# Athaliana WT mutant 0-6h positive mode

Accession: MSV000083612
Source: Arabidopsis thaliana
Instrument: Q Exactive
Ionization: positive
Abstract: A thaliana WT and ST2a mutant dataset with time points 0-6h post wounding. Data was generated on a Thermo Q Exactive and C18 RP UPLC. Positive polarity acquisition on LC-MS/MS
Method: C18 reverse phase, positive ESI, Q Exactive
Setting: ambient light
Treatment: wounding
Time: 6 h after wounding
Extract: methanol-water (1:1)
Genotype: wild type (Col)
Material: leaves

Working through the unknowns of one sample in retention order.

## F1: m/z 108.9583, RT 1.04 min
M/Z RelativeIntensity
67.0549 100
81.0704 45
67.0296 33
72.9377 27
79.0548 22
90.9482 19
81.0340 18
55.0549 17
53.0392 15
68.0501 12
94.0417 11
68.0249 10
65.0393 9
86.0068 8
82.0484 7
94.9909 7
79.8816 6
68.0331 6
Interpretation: Neutral losses: H2O to 90.9482, 2 H2O to 72.9377. No confident formula. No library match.

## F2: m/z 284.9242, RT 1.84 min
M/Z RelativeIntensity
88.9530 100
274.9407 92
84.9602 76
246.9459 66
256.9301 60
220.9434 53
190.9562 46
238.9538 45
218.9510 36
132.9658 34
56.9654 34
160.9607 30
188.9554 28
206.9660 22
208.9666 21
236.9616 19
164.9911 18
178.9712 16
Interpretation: Reads as inorganic or metal-containing ion. (p = 0.80)

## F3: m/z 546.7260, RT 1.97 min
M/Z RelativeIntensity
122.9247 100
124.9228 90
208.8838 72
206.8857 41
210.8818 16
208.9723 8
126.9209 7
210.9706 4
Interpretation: Reads as inorganic or metal-containing ion. (p = 0.80)

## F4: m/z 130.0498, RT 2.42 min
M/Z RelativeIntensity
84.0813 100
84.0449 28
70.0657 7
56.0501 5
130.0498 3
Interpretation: The ion is C5H8NO3+. Much of the strong signal is not assigned to this ion.

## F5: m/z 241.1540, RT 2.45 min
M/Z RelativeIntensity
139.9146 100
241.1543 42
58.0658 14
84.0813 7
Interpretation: Tentative composition C12H21N2O3+. This spectrum alone may not be enough to confirm it. Much of the strong signal is not assigned to this ion.

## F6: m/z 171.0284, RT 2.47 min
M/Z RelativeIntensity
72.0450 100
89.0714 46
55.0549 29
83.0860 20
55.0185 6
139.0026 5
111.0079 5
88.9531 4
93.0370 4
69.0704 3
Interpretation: Tentative composition C7H7O5+. Much of the strong signal is not assigned to this ion.

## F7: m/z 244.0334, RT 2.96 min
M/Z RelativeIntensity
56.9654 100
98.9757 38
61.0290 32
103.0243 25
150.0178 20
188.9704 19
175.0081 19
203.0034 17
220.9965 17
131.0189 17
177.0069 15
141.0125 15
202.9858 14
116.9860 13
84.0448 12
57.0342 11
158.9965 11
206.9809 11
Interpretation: Small ions: 61.0290 C2H5O2+, 57.0342 C3H5O+. No confident formula. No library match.

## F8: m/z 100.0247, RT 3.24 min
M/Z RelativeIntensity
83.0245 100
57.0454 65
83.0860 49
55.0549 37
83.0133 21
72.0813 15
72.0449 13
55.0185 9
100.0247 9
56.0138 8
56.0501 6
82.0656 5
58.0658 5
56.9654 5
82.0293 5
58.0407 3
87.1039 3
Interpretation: No confident formula. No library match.

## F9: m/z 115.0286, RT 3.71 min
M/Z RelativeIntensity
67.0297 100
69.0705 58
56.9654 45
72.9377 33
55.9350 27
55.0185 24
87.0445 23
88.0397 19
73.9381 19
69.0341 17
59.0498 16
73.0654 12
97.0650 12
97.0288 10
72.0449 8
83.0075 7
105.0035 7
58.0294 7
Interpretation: Small ions: 69.0341 C4H5O+, 67.0297 C3H3N2+, 58.0294 C2H4NO+, 55.0185 C3H3O+. No confident formula. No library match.

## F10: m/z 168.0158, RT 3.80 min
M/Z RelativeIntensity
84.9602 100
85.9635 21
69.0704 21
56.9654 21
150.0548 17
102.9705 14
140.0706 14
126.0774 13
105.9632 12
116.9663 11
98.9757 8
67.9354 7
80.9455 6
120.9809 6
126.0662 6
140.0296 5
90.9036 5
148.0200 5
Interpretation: Reads as inorganic or metal-containing ion. (p = 0.80)

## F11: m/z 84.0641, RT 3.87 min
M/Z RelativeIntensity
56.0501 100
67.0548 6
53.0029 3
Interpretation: No confident formula. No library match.

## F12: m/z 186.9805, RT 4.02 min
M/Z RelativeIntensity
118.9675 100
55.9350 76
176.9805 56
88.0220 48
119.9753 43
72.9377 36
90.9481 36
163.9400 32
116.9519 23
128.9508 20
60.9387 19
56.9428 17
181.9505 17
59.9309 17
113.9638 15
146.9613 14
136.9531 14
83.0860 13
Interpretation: Reads as inorganic or metal-containing ion. (p = 0.80)

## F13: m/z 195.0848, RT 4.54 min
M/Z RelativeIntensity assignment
135.0529 100 C5H8N2NaO+ (CH4N2O lost)
85.0653 57
195.0851 39 C6H12N4NaO2+ precursor
149.0630 27
67.0548 23
70.0657 13 C4H8N+
125.0710 9 C6H9N2O+ (H3N2NaO lost)
57.0705 9 C4H9+
136.0474 7
98.0604 7 C5H8NO+ (CH4N3NaO lost)
152.0824 6
167.1178 6
101.0237 5
56.9654 5
131.0189 4
108.0527 4
107.0493 4
97.0050 3
Interpretation: Tentative composition C6H12N4NaO2+. (p = 0.52)

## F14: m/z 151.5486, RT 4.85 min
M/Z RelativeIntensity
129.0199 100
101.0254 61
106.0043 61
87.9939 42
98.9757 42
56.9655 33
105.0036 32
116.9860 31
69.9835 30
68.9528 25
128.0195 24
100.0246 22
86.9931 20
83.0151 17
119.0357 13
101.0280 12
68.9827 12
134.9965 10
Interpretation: No confident formula. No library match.

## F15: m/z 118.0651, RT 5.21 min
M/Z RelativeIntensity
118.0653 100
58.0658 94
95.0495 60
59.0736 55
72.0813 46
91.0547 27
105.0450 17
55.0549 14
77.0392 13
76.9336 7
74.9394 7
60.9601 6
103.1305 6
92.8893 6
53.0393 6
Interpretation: The ion is C8H8N+.

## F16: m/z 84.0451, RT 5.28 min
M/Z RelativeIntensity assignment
53.0028 100 C3HO+ (CH5N lost)
84.0449 80 C4H6NO+ precursor
67.9899 27
56.0501 15 C3H6N+ (CO lost)
53.9981 14 C2NO+ (C2H6 lost)
54.0107 8
51.9950 4
78.0093 3
Interpretation: C4H6NO+; most likely C4H5NO as [M+H]+. No structure assigned. (p = 0.70)

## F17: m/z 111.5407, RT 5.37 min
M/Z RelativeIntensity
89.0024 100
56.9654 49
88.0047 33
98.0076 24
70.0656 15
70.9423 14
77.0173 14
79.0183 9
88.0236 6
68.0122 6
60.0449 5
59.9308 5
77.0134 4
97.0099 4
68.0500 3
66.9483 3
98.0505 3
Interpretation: No confident formula. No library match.

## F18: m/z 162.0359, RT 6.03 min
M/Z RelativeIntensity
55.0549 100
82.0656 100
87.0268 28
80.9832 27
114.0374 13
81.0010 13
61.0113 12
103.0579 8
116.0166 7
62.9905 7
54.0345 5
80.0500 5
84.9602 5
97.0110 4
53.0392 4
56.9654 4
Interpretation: No confident formula. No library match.

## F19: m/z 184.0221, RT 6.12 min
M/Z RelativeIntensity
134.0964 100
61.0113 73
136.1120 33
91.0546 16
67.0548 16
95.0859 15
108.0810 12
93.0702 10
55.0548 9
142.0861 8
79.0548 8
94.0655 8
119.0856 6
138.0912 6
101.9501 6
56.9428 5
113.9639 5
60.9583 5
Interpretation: The ion is C6H11NNaS2+. Another ion of the same compound would help confirm this. Much of the strong signal is not assigned to this ion.

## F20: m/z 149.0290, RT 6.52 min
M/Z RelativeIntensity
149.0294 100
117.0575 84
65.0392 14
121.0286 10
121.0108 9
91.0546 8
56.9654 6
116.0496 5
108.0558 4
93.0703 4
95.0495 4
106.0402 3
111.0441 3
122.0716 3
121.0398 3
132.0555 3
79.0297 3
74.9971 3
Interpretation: Small ions: 116.0496 C8H6N+. No confident formula. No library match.

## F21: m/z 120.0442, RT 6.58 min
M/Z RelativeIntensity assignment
120.0445 100 C7H6NO+ precursor
92.0499 48 C6H6N+ (CO lost)
65.0392 40 C5H5+ (C2HNO lost)
110.0603 19
88.0235 7
116.0021 5
56.9654 5
97.0288 5
97.9917 4
68.0500 4
60.0450 4
103.0546 3
97.0080 3
102.0915 2
115.9793 2
Interpretation: [M+H-H2O]+ of C7H7NO2; a weak lead is 2-Aminobenzoic acid, Nc1ccccc1C(=O)O or something close to it. (p = 0.54).
Possible structures (probability): 2-Aminobenzoic acid, Nc1ccccc1C(=O)O as [M+H-H2O]+ 47%; 4-aminobenzoic acid, Nc1ccc(C(=O)O)cc1 as [M+H-H2O]+ 8%; 2-Hydroxybenzonitrile, N#Cc1ccccc1O as [M+H]+ 3%; none of these 42%

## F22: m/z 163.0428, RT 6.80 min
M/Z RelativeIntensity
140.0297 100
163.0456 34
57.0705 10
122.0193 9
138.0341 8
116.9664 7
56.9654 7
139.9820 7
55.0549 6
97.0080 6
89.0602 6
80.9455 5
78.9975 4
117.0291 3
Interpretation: Small ions: 89.0602 C4H9O2+, 57.0705 C4H9+, 55.0549 C4H7+. No confident formula. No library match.

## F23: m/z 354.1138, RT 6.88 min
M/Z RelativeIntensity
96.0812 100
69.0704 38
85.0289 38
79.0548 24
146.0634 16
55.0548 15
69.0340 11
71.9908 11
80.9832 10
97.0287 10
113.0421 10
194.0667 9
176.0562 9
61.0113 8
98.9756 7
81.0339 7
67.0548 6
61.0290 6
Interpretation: Small ions: 97.0287 C5H5O2+, 96.0812 C6H10N+, 85.0289 C4H5O2+, 81.0339 C5H5O+, 79.0548 C6H7+, 69.0704 C5H9+, 69.0340 C4H5O+, 67.0548 C5H7+, 61.0290 C2H5O2+, 55.0548 C4H7+. No confident formula. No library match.

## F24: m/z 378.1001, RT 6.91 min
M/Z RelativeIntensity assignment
185.0418 100
219.0294 45 C12H11S2+
216.0481 36 C6H11NNaO6+
378.1013 28 C13H25NNaO6S2+ precursor
182.0609 11
287.0551 10
85.0289 10 C4H5O2+
95.0105 8 C3H4NaO2+
83.0497 7 C5H7O+
113.0211 7 C3H6NaO3+
56.9654 6
52.0081 6
71.0498 6 C4H7O+
101.9883 6
150.0648 6
158.0526 6
53.0418 6
118.8474 6
Interpretation: [M+Na]+ of C13H25NO6S2; a weak lead is 5-Methylthiopentyldesulfoglucosinolate, CSCCCCCC(=NO)SC1OC(CO)C(O)C(O)C1O or something close to it. (p = 0.52).
Possible structures for C13H25NO6S2 [M+Na]+ (probability): 5-Methylthiopentyldesulfoglucosinolate, CSCCCCCC(=NO)SC1OC(CO)C(O)C(O)C1O 46%; none of these 54%

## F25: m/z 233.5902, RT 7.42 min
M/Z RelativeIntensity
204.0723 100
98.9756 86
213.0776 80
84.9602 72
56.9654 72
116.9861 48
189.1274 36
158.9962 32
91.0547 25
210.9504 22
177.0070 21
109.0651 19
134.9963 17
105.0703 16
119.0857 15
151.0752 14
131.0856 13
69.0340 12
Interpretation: No confident formula. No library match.
